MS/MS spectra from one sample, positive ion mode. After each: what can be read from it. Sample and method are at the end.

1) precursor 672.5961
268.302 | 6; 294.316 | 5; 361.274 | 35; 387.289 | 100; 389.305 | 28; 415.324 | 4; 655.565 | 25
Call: Tentative composition C43H78NO4+. A better scan would help confirm this. (p = 0.68). tR 504 s.

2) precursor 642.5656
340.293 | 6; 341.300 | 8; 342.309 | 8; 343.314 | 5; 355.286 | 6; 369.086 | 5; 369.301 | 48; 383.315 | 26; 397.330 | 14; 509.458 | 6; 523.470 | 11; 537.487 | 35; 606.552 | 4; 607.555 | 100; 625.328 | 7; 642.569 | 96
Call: Tentative composition C38H76NO6+. (p = 0.87). tR 506 s.

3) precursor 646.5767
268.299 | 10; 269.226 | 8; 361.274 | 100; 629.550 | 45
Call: Precursor loses NH3 to 629.550. Tentative composition C41H76NO4+. tR 506 s.

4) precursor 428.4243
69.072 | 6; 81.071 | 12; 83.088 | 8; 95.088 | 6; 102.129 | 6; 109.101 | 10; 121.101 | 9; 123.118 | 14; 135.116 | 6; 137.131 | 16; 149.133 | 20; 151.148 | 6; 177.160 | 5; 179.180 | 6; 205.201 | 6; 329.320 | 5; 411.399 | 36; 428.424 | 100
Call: Precursor loses NH3 to 411.399. Ion formula C30H54N+; adduct and structure open. A better scan would help confirm this. (p = 0.97). tR 508 s.

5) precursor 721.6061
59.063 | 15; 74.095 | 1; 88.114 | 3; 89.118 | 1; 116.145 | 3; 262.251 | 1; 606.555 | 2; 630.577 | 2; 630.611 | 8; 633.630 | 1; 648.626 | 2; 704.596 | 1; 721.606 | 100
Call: Ion formula C43H81N2O6+; adduct and structure open. Another ion of the same compound would help confirm this. tR 509 s.

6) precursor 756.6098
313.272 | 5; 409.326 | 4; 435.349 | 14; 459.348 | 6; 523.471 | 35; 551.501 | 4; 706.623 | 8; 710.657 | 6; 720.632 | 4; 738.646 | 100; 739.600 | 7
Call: Tentative composition C47H82NO6+. A better scan would help confirm this. tR 509 s.

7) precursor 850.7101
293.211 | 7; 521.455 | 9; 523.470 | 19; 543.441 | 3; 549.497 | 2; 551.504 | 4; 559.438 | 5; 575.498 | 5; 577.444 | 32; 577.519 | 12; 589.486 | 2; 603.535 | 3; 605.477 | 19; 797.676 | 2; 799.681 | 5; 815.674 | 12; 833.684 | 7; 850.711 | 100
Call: Precursor loses NH3 to 833.684, H2O + NH3 to 815.674. Tentative composition C51H96NO8+. tR 509 s.

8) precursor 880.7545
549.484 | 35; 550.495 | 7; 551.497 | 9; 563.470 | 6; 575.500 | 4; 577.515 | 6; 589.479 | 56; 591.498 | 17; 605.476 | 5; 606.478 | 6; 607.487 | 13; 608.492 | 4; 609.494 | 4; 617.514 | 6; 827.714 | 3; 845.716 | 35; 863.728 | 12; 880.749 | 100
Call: Precursor loses NH3 to 863.728, H2O + NH3 to 845.716. tR 509 s.

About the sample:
Organism or sample type: Homo sapiens
Sample metadata: treatment: vehicle control (untreated); method: positive ion mode; material: white adipose tissue
Data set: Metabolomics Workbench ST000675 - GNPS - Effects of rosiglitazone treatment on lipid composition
